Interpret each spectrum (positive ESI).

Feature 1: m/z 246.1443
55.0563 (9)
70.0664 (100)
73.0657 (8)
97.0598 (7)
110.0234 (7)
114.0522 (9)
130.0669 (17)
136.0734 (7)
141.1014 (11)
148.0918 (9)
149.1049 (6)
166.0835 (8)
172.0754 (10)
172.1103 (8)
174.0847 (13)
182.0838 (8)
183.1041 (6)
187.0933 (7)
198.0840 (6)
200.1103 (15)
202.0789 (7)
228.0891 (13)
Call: Ion C10H20N3O4+, likely [M+H]+ of C10H19N3O4; structure open. This scan alone may not settle the call. It comes off at 2.2 min.
Assigned peaks: 70.0664: C4H8N+ (loss of C6H12N2O4) | 73.0657: C4H9O+ (loss of C6H11N3O3) | 110.0234: C5H4NO2+ (loss of C5H16N2O2) | 166.0835: C4H12N3O4+ (loss of C6H8)
Structure candidates for C10H19N3O4 [M+H]+, most likely first: Asn-Leu, CC(C)CC(NC(=O)C(N)CC(N)=O)C(=O)O 0.15 | Asparaginyl-Isoleucine, CCC(C)C(NC(=O)C(N)CC(N)=O)C(=O)O 0.04 | 2-[(2,4-diamino-4-oxobutanoyl)amino]hexanoic acid, CCCCC(NC(=O)C(N)CC(N)=O)C(=O)O 0.03 | something else 0.78

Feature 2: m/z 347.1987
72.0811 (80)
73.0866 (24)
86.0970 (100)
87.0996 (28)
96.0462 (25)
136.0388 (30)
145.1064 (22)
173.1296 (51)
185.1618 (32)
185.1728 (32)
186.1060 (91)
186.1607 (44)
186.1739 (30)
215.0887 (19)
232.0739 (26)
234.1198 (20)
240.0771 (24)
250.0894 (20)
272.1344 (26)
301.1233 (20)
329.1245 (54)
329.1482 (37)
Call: Tentative composition C15H28N3O6+. The selected precursor is its M+1 isotope peak. It comes off at 2.1 min.

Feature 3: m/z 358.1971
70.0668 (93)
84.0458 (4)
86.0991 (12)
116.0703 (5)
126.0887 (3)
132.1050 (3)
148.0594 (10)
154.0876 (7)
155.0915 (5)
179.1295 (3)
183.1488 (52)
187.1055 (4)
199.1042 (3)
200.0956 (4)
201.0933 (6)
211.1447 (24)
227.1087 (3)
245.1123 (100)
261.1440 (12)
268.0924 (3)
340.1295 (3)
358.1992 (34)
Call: Tentative composition C16H28N3O6+. This spectrum alone may not be enough to confirm it. It comes off at 2.2 min.
Assigned peaks: 116.0703: C5H10NO2+ | 154.0876: C8H12NO2+ | 183.1488: C10H19N2O+ (loss of C6H9NO5) | 211.1447: C11H19N2O2+ (loss of C5H9NO4) | 245.1123: C10H17N2O5+ (loss of C6H11NO) | 261.1440: C11H21N2O5+ (loss of C5H7NO) | 358.1992: C16H28N3O6+ (precursor)

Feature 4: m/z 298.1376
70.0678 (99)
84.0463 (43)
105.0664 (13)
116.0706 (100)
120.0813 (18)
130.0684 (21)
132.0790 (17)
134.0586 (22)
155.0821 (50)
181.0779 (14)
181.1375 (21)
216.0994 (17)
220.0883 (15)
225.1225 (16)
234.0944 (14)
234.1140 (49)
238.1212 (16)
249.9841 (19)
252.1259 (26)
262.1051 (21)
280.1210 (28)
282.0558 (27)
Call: Small ions: 120.0813 C8H10N+, 116.0706 C5H10NO2+. Commonly read as 120.0813 (phenylalanine immonium), though other structures fit. No confident formula. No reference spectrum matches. It comes off at 2.2 min.

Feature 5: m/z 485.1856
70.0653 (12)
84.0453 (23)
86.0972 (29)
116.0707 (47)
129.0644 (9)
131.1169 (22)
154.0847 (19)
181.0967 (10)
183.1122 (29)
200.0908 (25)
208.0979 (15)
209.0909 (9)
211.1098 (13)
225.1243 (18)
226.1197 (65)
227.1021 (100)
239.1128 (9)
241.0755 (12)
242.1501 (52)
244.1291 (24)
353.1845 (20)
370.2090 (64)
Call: Small ions: 116.0707 C5H10NO2+, 86.0972 C5H12N+, 84.0453 C4H6NO+, 70.0653 C4H8N+. Commonly read as 86.0972 (leucine or isoleucine immonium), 84.0453 (glutamate or glutamine fragment), though other structures fit. No confident formula. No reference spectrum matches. It comes off at 2.2 min.

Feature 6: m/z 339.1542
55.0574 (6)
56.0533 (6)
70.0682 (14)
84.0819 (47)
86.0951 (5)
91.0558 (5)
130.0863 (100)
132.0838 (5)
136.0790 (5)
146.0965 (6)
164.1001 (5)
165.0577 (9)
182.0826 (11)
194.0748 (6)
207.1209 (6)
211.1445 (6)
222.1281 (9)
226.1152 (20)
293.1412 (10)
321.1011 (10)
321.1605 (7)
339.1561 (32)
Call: Tentative composition C16H23N2O6+. It comes off at 2.2 min.
Assigned peaks: 84.0819: C5H10N+ | 130.0863: C6H12NO2+ | 146.0965: C10H12N+ (loss of C6H11NO6) | 182.0826: C9H12NO3+ (loss of C7H11NO3) | 211.1445: C11H19N2O2+ (loss of C5H4O4) | 339.1561: C16H23N2O6+ (precursor)

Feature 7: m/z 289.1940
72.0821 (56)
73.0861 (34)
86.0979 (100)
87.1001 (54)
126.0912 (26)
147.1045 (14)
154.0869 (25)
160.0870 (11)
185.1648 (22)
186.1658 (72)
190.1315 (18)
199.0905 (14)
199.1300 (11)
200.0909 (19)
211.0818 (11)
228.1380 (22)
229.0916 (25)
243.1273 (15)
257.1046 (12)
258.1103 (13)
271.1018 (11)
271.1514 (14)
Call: Small ions: 72.0821 C4H10N+. No confident formula. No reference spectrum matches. It comes off at 2.1 min.

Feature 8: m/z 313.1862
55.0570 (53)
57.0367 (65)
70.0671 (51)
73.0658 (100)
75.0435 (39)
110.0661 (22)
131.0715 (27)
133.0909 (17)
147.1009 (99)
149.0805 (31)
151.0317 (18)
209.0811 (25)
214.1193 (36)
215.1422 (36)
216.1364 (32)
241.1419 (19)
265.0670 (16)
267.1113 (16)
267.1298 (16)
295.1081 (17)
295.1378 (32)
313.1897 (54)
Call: Small ions: 131.0715 C6H11O3+, 75.0435 C3H7O2+, 73.0658 C4H9O+. No confident formula. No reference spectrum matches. It comes off at 2.2 min.

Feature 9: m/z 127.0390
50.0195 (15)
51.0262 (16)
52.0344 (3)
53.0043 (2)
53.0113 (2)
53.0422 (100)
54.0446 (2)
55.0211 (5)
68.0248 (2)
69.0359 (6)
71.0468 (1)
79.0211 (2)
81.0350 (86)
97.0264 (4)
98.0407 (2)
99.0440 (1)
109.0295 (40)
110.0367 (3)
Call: Composition C6H7O3+; not identified further. Another ion of the same compound would help confirm this. Some main peaks are unassigned, so the spectrum may be mixed. It comes off at 2.2 min.

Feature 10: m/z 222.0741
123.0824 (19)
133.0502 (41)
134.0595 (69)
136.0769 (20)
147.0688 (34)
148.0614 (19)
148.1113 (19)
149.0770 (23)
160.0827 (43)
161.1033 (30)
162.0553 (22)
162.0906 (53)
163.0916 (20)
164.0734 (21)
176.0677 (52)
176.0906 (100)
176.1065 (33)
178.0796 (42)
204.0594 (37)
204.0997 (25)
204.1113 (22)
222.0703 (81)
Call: Small ions: 136.0769 C8H10NO+. Commonly read as 136.0769 (tyrosine immonium), though other structures fit. No confident formula. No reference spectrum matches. It comes off at 2.2 min.

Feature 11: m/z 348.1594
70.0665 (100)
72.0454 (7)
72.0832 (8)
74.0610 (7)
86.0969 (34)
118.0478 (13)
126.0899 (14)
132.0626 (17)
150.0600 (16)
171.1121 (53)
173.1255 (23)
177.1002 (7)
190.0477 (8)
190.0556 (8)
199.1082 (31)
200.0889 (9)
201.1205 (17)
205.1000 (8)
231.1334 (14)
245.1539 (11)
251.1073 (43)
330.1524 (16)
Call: Small ions: 86.0969 C5H12N+, 74.0610 C3H8NO+, 72.0454 C3H6NO+. Commonly read as 86.0969 (leucine or isoleucine immonium), though other structures fit. No confident formula. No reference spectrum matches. It comes off at 2.2 min.

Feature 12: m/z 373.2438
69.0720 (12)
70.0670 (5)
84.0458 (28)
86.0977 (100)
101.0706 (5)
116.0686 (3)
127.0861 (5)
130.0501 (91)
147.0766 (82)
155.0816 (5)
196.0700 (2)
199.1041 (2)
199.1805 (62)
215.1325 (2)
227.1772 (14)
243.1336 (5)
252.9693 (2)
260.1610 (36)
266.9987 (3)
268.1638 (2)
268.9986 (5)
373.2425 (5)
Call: Tentatively Ile-Ile-Gln, CCC(C)C(N)C(=O)NC(C(=O)NC(CCC(N)=O)C(=O)O)C(C)CC or a related isomer (C17H32N4O5, [M+H]+). It comes off at 2.2 min.
Assigned peaks: 84.0458: C4H6NO+ | 86.0977: C5H12N+ | 101.0706: C4H9N2O+ | 127.0861: C6H11N2O+ | 130.0501: C5H8NO3+ | 147.0766: C5H11N2O3+ | 155.0816: C7H11N2O2+ | 199.1805: C11H23N2O+ (loss of C6H10N2O4) | 227.1772: C12H23N2O2+ (loss of C5H10N2O3) | 243.1336: C11H19N2O4+ (loss of C6H14N2O) | 260.1610: C11H22N3O4+ (loss of C6H11NO) | 373.2425: C17H33N4O5+ (precursor)
Structure candidates for C17H32N4O5 [M+H]+, most likely first: Leu-Leu-Gln, CC(C)CC(N)C(=O)NC(CC(C)C)C(=O)NC(CCC(N)=O)C(=O)O 0.12 | Ile-Ile-Gln, CCC(C)C(N)C(=O)NC(C(=O)NC(CCC(N)=O)C(=O)O)C(C)CC 0.09 | Leu-Ile-Gln, CCC(C)C(NC(=O)C(N)CC(C)C)C(=O)NC(CCC(N)=O)C(=O)O 0.08 | Ile-Leu-Gln, CCC(C)C(N)C(=O)NC(CC(C)C)C(=O)NC(CCC(N)=O)C(=O)O 0.07 | something else 0.64

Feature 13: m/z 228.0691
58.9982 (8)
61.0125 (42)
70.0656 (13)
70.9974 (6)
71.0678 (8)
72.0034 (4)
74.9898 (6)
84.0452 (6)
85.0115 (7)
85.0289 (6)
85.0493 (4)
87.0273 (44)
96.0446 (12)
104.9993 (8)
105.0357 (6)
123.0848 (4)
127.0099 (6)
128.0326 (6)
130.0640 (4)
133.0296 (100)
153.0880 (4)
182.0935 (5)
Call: Tentative composition C10H14NO3S+. It comes off at 2.2 min.
Assigned peaks: 70.0656: C4H8N+ (loss of C6H6O3S) | 74.9898: C2H3OS+ (loss of C8H11NO2) | 84.0452: C4H6NO+ (loss of C6H8O2S) | 85.0115: C4H5S+ (loss of C6H9NO3) | 85.0289: C4H5O2+ (loss of C6H9NOS) | 87.0273: C4H7S+ (loss of C6H7NO3) | 96.0446: C5H6NO+ (loss of C5H8O2S) | 133.0296: C8H5O2+ (loss of C2H9NOS)
Structure candidates for C10H14NO3S [M]+, most likely first: CSCCC(C(=O)O)[n+]1cccc(O)c1 (in silico) 0.10 | something else 0.90

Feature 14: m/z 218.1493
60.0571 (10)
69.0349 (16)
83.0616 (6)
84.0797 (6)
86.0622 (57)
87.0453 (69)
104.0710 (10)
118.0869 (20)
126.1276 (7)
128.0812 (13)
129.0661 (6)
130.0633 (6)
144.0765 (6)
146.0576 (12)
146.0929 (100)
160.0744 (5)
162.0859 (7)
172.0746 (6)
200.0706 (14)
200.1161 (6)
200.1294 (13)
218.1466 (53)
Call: Small ions: 144.0765 C5H10N3O2+, 118.0869 C5H12NO2+, 104.0710 C4H10NO2+, 87.0453 C4H7O2+, 83.0616 C4H7N2+. No confident formula. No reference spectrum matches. It comes off at 2.2 min.

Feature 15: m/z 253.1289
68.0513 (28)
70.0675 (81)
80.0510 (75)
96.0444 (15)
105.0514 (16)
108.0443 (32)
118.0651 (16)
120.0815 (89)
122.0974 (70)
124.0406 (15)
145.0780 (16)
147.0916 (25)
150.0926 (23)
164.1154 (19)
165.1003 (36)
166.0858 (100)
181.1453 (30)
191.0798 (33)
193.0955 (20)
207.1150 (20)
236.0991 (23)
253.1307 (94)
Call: Small ions: 150.0926 C9H12NO+, 147.0916 C9H11N2+, 124.0406 C6H6NO2+, 122.0974 C8H12N+, 120.0815 C8H10N+, 118.0651 C8H8N+. Commonly read as 120.0815 (phenylalanine immonium), though other structures fit. No confident formula. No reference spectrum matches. It comes off at 2.2 min.

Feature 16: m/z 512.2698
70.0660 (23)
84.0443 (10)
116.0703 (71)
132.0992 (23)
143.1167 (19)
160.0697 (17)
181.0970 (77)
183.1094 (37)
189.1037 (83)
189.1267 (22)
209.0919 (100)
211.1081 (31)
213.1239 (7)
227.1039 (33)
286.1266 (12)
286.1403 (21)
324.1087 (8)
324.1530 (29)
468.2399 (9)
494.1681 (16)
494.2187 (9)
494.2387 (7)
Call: Small ions: 116.0703 C5H10NO2+, 84.0443 C4H6NO+, 70.0660 C4H8N+. Commonly read as 70.0660 (proline immonium), though other structures fit. No confident formula. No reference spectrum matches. It comes off at 2.2 min.

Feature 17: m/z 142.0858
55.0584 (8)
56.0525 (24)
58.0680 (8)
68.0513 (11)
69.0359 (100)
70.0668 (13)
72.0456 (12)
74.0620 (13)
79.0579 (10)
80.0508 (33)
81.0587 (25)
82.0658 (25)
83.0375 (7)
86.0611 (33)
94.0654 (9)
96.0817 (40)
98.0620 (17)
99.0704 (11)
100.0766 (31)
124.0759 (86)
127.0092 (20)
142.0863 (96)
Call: Ion C7H12NO2+, likely [M+H]+ of C7H11NO2; structure open. This scan alone may not settle the call. It comes off at 2.1 min.
Assigned peaks: 72.0456: C3H6NO+ (loss of C4H6O) | 80.0508: C5H6N+ (loss of C2H6O2) | 82.0658: C5H8N+ (loss of C2H4O2) | 86.0611: C4H8NO+ (loss of C3H4O) | 94.0654: C6H8N+ (loss of CH4O2) | 96.0817: C6H10N+ (loss of CH2O2) | 100.0766: C5H10NO+ (loss of C2H2O) | 124.0759: C7H10NO+ (loss of H2O) | 142.0863: C7H12NO2+ (precursor)
Structure candidates for C7H11NO2 [M+H]+, most likely first: 1-(2-oxopropyl)pyrrolidin-2-one, CC(=O)CN1CCCC1=O 0.15 | something else 0.85

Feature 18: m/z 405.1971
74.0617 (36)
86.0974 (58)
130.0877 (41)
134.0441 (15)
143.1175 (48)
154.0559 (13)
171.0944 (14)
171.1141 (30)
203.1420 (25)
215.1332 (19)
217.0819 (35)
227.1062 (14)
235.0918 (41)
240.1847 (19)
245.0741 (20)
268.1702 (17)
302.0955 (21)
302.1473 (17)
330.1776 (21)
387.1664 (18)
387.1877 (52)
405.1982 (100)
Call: Tentative composition C16H29N4O8+. It comes off at 2.1 min.
Assigned peaks: 86.0974: C5H12N+ | 130.0877: C6H12NO2+ | 143.1175: C7H15N2O+ | 171.1141: C8H15N2O2+ | 203.1420: C12H17N3+• | 217.0819: C8H13N2O5+ (loss of C8H16N2O3) | 235.0918: C8H15N2O6+ (loss of C8H14N2O2) | 245.0741: C4H13N4O8+ (loss of C12H16) | 302.1473: C13H22N2O6+• | 387.1664: C16H25N3O8+• | 387.1877: C16H27N4O7+ (loss of H2O) | 405.1982: C16H29N4O8+ (precursor)
Structure candidates for C16H28N4O8 [M+H]+, most likely first: CC(C)CC(N)C(=O)NCC(=O)NC(CO)C(=O)NC(CCC(=O)O)C(=O)O 0.09 | CCC(C)C(NC(=O)CN)C(=O)NC(C(=O)NC(CC(=O)O)C(=O)O)C(C)O (in silico) 0.04 | CCC(C)C(NC(=O)CN)C(=O)NC(CC(=O)O)C(=O)NC(C(=O)O)C(C)O (in silico) 0.03 | something else 0.84

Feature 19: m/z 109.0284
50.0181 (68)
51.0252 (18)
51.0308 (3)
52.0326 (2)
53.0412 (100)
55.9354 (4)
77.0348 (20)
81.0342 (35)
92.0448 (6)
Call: Ion C6H5O2+, likely [M+H]+ of C6H4O2; structure open. Some main peaks are unassigned, so the spectrum may be mixed. It comes off at 2.2 min.

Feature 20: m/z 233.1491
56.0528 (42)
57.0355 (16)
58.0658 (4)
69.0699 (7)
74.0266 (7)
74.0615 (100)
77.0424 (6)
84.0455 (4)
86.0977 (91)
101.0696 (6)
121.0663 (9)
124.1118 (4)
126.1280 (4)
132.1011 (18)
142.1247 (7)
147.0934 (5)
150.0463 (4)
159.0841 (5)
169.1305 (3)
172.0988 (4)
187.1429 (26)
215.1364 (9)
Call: Small ions: 86.0977 C5H12N+, 69.0699 C5H9+. Commonly read as 86.0977 (leucine or isoleucine immonium), though other structures fit. No confident formula. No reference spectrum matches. It comes off at 2.2 min.

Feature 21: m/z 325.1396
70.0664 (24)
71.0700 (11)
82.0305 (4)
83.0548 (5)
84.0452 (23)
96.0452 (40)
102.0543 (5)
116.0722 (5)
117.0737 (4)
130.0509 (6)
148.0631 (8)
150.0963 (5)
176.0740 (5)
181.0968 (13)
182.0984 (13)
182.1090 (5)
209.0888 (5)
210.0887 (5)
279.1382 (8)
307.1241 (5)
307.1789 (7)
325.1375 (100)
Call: Small ions: 130.0509 C5H8NO3+, 102.0543 C4H8NO2+, 96.0452 C5H6NO+, 84.0452 C4H6NO+, 70.0664 C4H8N+. Commonly read as 84.0452 (glutamate or glutamine fragment), 70.0664 (proline immonium), though other structures fit. No confident formula. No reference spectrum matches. It comes off at 2.2 min.

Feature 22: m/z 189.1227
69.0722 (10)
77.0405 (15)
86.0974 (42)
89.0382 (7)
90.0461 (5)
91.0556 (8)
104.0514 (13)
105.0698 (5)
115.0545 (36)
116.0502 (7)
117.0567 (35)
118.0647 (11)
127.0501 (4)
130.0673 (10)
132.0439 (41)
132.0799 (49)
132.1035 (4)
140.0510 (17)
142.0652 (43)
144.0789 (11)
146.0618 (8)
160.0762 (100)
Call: Tentative composition C8H17N2O3+. Some main peaks are unassigned, so the spectrum may be mixed. It comes off at 2.2 min.

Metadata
Source given for the study: vinegar
Mass spectrometer: Agilent 5977B,  TripleTOF5600
Material: commercial vinegar
Project: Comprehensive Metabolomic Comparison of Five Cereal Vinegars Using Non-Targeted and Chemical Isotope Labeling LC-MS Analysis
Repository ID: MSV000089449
